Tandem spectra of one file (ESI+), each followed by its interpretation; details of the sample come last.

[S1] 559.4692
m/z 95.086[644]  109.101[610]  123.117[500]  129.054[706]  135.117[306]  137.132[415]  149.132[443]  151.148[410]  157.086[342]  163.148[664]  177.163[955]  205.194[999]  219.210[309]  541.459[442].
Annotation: Small ions: 137.132 C10H17+, 135.117 C10H15+, 123.117 C9H15+, 109.101 C8H13+, 95.086 C7H11+. Formula: undetermined. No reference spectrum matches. It comes off at 1041 s.

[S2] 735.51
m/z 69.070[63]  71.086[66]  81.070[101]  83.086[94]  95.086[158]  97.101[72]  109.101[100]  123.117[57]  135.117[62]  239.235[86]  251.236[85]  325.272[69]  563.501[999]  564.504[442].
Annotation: Small ions: 135.117 C10H15+, 123.117 C9H15+, 109.101 C8H13+, 97.101 C7H13+, 95.086 C7H11+, 83.086 C6H11+, 81.070 C6H9+, 71.086 C5H11+, 69.070 C5H9+. Formula: undetermined. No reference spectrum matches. It comes off at 1021 s.

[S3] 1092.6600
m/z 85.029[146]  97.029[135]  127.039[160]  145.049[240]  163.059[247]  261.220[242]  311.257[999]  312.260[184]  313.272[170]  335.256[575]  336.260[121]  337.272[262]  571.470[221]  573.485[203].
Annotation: Small ions: 97.029 C5H5O2+, 85.029 C4H5O2+. Formula: undetermined. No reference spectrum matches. It comes off at 1038 s.

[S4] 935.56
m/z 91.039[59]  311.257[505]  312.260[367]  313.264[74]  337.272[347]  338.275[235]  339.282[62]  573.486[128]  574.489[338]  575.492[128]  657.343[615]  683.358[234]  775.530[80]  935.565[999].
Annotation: Small ions: 91.039 C3H7O3+. Formula: undetermined. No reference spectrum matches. It comes off at 1022 s.

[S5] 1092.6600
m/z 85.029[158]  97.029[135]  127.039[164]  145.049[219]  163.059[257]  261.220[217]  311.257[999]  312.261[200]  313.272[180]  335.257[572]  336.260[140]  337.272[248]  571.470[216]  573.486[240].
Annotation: Small ions: 97.029 C5H5O2+, 85.029 C4H5O2+. Formula: undetermined. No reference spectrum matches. It comes off at 1028 s.

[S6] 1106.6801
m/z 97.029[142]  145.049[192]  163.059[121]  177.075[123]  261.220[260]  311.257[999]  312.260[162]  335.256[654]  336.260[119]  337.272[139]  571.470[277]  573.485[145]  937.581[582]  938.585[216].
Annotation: Small ions: 97.029 C5H5O2+. Formula: undetermined. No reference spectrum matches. It comes off at 1035 s.

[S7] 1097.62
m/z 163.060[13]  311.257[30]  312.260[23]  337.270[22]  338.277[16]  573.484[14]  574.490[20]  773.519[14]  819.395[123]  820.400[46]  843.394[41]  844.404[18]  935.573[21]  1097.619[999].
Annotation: Formula: undetermined. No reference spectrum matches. It comes off at 1033 s.

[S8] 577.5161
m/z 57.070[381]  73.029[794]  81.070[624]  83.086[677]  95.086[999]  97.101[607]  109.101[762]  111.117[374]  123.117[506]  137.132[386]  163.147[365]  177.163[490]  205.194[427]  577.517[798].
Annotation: Small ions: 137.132 C10H17+, 123.117 C9H15+, 111.117 C8H15+, 109.101 C8H13+, 97.101 C7H13+, 95.086 C7H11+, 83.086 C6H11+, 81.070 C6H9+, 73.029 C3H5O2+, 57.070 C4H9+. Formula: undetermined. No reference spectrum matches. It comes off at 1021 s.

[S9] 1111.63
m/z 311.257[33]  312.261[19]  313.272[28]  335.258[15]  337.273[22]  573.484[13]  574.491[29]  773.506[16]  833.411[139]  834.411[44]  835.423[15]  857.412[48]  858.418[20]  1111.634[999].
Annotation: Formula: undetermined. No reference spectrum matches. It comes off at 1032 s.

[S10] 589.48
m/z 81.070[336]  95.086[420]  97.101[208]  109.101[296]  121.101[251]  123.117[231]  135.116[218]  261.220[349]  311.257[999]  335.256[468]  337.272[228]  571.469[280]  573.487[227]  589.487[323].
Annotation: Small ions: 135.116 C10H15+, 123.117 C9H15+, 121.101 C9H13+, 109.101 C8H13+, 97.101 C7H13+, 95.086 C7H11+, 81.070 C6H9+. Formula: undetermined. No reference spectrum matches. It comes off at 1033 s.

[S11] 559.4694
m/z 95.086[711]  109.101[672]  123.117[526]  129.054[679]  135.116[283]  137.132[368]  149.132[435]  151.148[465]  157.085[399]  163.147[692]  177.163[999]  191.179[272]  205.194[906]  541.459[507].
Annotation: Small ions: 123.117 C9H15+, 109.101 C8H13+, 95.086 C7H11+. Formula: undetermined. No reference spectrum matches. It comes off at 1033 s.

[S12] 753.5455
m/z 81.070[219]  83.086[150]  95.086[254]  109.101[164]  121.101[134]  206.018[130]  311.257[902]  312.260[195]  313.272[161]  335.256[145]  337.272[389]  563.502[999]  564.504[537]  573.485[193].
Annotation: Best ion formula, uncertain: C39H79NO10P+. What was isolated is the M+1 isotope of that ion. It comes off at 1039 s.

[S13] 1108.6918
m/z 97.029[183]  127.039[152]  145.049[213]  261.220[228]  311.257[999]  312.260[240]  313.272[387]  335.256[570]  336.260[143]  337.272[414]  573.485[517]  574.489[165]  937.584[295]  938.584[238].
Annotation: Small ions: 97.029 C5H5O2+. Formula: undetermined. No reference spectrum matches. It comes off at 1034 s.

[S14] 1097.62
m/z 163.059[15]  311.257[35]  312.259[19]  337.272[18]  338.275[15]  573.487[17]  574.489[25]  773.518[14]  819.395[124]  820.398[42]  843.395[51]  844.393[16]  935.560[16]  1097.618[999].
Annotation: Formula: undetermined. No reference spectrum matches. It comes off at 1041 s.

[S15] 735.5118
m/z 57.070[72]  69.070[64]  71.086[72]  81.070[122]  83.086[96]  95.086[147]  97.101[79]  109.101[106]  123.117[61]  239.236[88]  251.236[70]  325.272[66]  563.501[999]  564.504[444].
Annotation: Small ions: 123.117 C9H15+, 109.101 C8H13+, 97.101 C7H13+, 95.086 C7H11+, 83.086 C6H11+, 81.070 C6H9+, 71.086 C5H11+, 69.070 C5H9+, 57.070 C4H9+. Formula: undetermined. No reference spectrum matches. It comes off at 1029 s.

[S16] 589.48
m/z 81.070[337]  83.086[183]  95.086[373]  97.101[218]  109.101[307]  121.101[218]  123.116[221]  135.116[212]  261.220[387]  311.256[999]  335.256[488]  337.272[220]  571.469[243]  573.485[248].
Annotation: Small ions: 123.116 C9H15+, 121.101 C9H13+, 109.101 C8H13+, 97.101 C7H13+, 95.086 C7H11+, 83.086 C6H11+, 81.070 C6H9+. Formula: undetermined. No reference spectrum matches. It comes off at 1024 s.

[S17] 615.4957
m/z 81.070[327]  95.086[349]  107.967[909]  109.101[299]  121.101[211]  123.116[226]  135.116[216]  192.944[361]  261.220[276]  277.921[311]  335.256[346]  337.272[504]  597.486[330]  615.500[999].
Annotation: Small ions: 121.101 C9H13+, 109.101 C8H13+, 95.086 C7H11+, 81.070 C6H9+. Formula: undetermined. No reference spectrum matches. It comes off at 1029 s.

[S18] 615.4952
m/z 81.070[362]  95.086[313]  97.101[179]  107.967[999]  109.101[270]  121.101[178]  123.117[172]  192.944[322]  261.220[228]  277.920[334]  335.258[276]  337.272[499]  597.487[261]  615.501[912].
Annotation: Small ions: 123.117 C9H15+, 121.101 C9H13+, 109.101 C8H13+, 97.101 C7H13+, 95.086 C7H11+, 81.070 C6H9+. Formula: undetermined. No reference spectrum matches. It comes off at 1038 s.

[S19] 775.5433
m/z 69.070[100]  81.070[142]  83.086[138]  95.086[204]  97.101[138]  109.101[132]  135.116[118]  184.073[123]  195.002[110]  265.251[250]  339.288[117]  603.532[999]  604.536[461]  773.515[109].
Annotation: Small ions: 109.101 C8H13+, 97.101 C7H13+, 95.086 C7H11+, 83.086 C6H11+, 81.070 C6H9+, 69.070 C5H9+. Formula: undetermined. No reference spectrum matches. It comes off at 1017 s.

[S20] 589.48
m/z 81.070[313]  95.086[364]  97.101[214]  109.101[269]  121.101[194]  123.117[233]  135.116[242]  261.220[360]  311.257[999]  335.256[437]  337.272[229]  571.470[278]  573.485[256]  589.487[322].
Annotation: Small ions: 123.117 C9H15+, 121.101 C9H13+, 109.101 C8H13+, 97.101 C7H13+, 95.086 C7H11+, 81.070 C6H9+. Formula: undetermined. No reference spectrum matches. It comes off at 1041 s.

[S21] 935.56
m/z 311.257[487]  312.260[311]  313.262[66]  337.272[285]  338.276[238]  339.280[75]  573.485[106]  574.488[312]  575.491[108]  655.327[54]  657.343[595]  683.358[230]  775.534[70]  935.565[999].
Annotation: Formula: undetermined. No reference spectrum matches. It comes off at 1014 s.

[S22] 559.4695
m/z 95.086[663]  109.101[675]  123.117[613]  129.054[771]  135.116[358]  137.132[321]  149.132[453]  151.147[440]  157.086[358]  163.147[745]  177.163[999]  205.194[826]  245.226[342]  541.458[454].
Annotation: Small ions: 135.116 C10H15+, 123.117 C9H15+, 109.101 C8H13+, 95.086 C7H11+. Formula: undetermined. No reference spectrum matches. It comes off at 1025 s.

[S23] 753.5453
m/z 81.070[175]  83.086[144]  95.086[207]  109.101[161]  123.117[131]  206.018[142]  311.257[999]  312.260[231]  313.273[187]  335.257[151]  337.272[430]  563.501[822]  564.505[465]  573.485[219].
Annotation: Small ions: 123.117 C9H15+, 109.101 C8H13+, 95.086 C7H11+, 83.086 C6H11+, 81.070 C6H9+. Formula: undetermined. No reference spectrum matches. It comes off at 1014 s.

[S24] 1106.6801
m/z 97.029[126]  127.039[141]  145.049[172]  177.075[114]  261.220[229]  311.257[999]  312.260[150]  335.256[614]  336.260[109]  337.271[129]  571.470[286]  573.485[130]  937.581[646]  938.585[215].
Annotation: Small ions: 97.029 C5H5O2+. Formula: undetermined. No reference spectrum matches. It comes off at 1019 s.

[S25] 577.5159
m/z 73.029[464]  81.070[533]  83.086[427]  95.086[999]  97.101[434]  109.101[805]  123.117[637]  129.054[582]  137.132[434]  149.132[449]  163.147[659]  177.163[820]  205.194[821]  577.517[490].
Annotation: Small ions: 123.117 C9H15+, 109.101 C8H13+, 97.101 C7H13+, 95.086 C7H11+, 83.086 C6H11+, 81.070 C6H9+, 73.029 C3H5O2+. Formula: undetermined. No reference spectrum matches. It comes off at 1038 s.

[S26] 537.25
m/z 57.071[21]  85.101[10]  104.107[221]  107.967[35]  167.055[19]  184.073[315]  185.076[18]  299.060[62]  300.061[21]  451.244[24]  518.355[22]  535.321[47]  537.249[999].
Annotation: Small ions: 104.107 C5H14NO+, 57.071 C4H9+. Commonly read as 104.107 (choline), though other structures fit. Formula: undetermined. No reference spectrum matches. It comes off at 1032 s.

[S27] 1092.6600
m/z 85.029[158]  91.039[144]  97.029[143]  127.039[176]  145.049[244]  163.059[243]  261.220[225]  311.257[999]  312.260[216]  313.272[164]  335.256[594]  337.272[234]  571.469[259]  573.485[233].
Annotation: Small ions: 97.029 C5H5O2+, 91.039 C3H7O3+, 85.029 C4H5O2+. Formula: undetermined. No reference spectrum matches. It comes off at 1020 s.

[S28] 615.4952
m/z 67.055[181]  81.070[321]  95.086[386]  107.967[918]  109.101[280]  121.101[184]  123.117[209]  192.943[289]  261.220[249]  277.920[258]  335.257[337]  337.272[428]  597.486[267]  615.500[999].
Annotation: Small ions: 123.117 C9H15+, 109.101 C8H13+, 95.086 C7H11+, 81.070 C6H9+, 67.055 C5H7+. Formula: undetermined. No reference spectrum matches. It comes off at 1021 s.

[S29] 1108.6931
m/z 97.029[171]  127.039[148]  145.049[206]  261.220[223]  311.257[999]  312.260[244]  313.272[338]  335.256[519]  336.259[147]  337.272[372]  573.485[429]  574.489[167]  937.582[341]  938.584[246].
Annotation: Small ions: 97.029 C5H5O2+. Formula: undetermined. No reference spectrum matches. It comes off at 1027 s.

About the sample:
Species: Nostoc punctiforme
Mass spectrometer: Q Exactive
Study design: Nostoc punctiforme wild type and a pks2 knockout mutant were grown on nitrogen-replete (BG11) and nitrogen-free (BG110) agar. Colonies and surrounding agar were extracted to compare metabolite profiles between mutant and wild type.
Preparation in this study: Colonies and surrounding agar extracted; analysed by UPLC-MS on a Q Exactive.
Genotype: wild type
Strain: ATCC 29133 (PCC 73102)
Extract: agar surrounding colonies
Title: Nostoc punctiforme ATCC 29133
Accession: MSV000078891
